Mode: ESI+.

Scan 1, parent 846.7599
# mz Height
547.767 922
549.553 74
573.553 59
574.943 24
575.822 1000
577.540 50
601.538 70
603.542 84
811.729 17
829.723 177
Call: The ion is C53H100NO6+. This scan alone may not settle the call. Much of the strong signal is not assigned to this ion. tR 1641 s.

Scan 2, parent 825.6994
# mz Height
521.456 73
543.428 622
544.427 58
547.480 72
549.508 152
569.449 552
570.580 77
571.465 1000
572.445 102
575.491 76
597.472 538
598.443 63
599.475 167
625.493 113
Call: The ion is C51H94NaO6+. This scan alone may not settle the call. tR 1641 s.

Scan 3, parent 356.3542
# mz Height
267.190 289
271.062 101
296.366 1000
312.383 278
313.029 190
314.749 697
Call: Ion formula probably C22H46NO2+. Much of the strong signal is not assigned to this ion. tR 1643 s.

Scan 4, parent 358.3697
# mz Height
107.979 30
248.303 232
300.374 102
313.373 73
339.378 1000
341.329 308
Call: Ion formula probably C22H48NO2+. tR 1643 s.

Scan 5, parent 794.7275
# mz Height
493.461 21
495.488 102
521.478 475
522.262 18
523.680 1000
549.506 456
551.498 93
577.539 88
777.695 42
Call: Ion formula probably C49H96NO6+. tR 1645 s.

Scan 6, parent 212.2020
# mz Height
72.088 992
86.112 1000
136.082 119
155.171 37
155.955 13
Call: Ion formula probably C13H26NO+. Much of the strong signal is not assigned to this ion. tR 1645 s.

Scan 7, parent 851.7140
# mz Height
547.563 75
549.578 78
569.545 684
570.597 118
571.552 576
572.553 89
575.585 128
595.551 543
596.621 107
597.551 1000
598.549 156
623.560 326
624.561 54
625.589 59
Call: The ion is C53H96NaO6+. This scan alone may not settle the call. tR 1646 s.

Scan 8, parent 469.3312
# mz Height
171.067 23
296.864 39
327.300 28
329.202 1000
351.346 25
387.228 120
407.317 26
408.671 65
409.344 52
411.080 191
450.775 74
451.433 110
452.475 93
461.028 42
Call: Ion formula probably C28H46NaO4+. This scan alone may not settle the call. Much of the strong signal is not assigned to this ion. tR 1650 s.

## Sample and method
Source: Homo sapiens
Acquired on: LTQ Orbitrap Velos
This injection: material: cells; strain: HEK293T; treatment: viral protein NSP12 plasmid; time: 48 h
Dataset: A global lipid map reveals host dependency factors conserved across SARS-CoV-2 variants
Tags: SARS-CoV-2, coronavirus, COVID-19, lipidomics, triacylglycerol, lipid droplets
